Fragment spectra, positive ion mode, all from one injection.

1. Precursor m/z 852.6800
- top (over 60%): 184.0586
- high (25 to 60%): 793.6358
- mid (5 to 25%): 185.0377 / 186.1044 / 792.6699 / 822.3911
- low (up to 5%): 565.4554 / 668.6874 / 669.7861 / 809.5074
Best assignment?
Best ion formula, uncertain: C50H95NO7P+. This scan alone may not settle the call. Observed at 1374 s.

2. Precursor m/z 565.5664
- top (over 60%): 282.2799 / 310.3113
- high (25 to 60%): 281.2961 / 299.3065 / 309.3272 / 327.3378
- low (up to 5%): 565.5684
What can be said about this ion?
[M+H]+ of C36H72N2O2; probably N-[2-(hexadecanoylamino)ethyl]octadecanamide, CCCCCCCCCCCCCCCCCC(=O)NCCNC(=O)CCCCCCCCCCCCCCC or a near isomer. Class: Fatty Acyls. (p = 0.73). Observed at 1369 s.
Chance of each structure for C36H72N2O2 [M+H]+: N-[2-(hexadecanoylamino)ethyl]octadecanamide, CCCCCCCCCCCCCCCCCC(=O)NCCNC(=O)CCCCCCCCCCCCCCC 73%; none of these 27%
Annotated peaks: 281.2961 = C18H37N2+; 282.2799 = C18H36NO+; 299.3065 = C18H39N2O+; 309.3272 = C20H41N2+; 310.3113 = C20H40NO+; 327.3378 = C20H43N2O+; 565.5684 = precursor

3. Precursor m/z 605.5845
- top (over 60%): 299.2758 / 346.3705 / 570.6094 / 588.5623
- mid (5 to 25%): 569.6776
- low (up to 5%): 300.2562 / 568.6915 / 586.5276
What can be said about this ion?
Likely inorganic or metal-containing ion. (p = 0.80). Observed at 1360 s.

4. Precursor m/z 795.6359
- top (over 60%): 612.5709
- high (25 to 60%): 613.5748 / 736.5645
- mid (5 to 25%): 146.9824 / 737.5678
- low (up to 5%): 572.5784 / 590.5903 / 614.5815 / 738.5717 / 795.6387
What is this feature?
Ion C44H89N2NaO6P+, likely [M+Na]+ of C44H89N2O6P; structure open. Class: Sphingolipids. (p = 0.78). Observed at 1359 s.
Annotated peaks: 146.9824 = C2H5NaO4P+; 736.5645 = C41H80NNaO6P+; 795.6387 = precursor

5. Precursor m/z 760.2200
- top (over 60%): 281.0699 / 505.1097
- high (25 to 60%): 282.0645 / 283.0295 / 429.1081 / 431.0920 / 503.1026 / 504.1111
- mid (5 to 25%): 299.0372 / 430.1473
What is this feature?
Likely siloxane background ion. This scan alone may not settle the call. (p = 0.93). Observed at 1365 s.

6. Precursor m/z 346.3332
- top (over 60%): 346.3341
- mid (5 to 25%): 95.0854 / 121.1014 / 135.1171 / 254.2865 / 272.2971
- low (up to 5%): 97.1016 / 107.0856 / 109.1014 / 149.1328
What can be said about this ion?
By mass alone: 135.1171 C10H15+, 121.1014 C9H13+, 109.1014 C8H13+, 107.0856 C8H11+, 97.1016 C7H13+, 95.0854 C7H11+. Tentative formulas, best first: C20H44NO3+, score 0.22. Observed at 1361 s.

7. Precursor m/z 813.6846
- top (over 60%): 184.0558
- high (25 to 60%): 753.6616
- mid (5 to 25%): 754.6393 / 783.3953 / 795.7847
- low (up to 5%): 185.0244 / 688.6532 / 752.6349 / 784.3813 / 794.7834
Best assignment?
Best ion formula, uncertain: C47H94N2O6P+. This scan alone may not settle the call. Much of the strong signal is not assigned to this ion. Observed at 1359 s.

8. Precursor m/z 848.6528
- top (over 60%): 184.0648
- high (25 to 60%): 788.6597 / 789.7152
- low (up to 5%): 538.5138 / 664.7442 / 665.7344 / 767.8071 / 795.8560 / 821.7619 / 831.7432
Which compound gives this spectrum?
Best ion formula, uncertain: C50H91NO7P+. This scan alone may not settle the call. (p = 0.71). Observed at 1358 s.

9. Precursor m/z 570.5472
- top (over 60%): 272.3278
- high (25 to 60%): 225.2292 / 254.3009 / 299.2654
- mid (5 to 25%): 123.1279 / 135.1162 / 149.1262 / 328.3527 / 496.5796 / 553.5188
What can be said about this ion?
Best ion formula, uncertain: C35H72NO4+. This scan alone may not settle the call. Observed at 1361 s.

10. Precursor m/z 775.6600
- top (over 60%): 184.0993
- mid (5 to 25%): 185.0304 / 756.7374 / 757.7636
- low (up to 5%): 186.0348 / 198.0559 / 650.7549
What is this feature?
Tentatively the lipid SM 39:1;O2 (C44H89N2O6P, [M+H]+). What was isolated is the M+2 isotope of that ion. (p = 0.55). Observed at 1358 s.

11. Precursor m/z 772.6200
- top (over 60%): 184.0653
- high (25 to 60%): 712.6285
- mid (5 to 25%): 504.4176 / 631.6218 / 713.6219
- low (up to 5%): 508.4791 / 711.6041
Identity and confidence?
Tentatively the lipid PC O-36:2 (C44H86NO7P, [M+H]+). This scan alone may not settle the call. (p = 0.68). Observed at 1361 s.
Annotated peaks: 504.4176 = C28H59NO4P+; 713.6219 = C43H86O5P+

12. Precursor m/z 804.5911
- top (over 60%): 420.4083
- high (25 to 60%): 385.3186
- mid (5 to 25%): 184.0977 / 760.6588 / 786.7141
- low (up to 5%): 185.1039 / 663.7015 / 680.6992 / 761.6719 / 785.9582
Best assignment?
The ion is C47H83NO7P+. This scan alone may not settle the call. Much of the strong signal is not assigned to this ion. Observed at 1367 s.

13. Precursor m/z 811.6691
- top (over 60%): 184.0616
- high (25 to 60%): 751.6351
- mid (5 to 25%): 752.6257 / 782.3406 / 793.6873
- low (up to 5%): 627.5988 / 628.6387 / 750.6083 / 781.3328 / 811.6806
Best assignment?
Best ion formula, uncertain: C47H92N2O6P+. This scan alone may not settle the call. Observed at 1354 s.

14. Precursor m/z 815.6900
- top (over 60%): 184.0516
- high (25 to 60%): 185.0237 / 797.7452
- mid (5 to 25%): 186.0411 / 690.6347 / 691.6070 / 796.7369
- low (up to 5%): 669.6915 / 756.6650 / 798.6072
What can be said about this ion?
Tentatively the lipid SM 42:2;O2 (C47H93N2O6P, [M+H]+). What was isolated is the M+2 isotope of that ion. (p = 0.55). Observed at 1377 s.

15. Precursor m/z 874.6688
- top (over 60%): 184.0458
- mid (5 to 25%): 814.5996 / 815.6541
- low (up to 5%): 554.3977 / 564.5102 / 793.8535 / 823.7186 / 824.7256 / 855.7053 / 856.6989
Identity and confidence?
Best ion formula, uncertain: C52H93NO7P+. This scan alone may not settle the call. Observed at 1356 s.

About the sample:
Sample origin: Homo sapiens
Mass spectrometer: LTQ Velos ETD
Study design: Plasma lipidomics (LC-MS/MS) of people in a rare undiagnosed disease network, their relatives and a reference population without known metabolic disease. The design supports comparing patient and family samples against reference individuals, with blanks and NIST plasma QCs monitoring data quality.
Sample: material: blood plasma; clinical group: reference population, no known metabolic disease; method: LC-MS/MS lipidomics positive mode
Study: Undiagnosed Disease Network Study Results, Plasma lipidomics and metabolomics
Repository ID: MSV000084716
